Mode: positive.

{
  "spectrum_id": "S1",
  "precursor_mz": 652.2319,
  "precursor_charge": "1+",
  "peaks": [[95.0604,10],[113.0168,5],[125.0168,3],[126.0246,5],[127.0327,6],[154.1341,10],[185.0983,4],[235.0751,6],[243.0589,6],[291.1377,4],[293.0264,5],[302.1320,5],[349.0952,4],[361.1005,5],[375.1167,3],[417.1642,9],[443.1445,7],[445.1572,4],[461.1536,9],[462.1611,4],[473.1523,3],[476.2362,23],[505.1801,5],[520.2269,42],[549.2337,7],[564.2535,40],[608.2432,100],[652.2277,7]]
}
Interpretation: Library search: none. Formula candidates: C33H38N3O9S+, score 0.11. Losses from the precursor: CO2 to 608.2432. Small ions: 154.1341 C8H16N3+, 95.0604 C5H7N2+. RT = 8.9 min

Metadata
Species: Penicillium
MS platform: Q Exactive
Preparation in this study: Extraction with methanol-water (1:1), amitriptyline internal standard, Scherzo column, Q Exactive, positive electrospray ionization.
Time: 1 month
Method: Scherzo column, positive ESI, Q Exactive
Material: fungal Mycelia
Extract: methanol-water (1:1)
Dataset: Tomato Endophyte Positive Mode
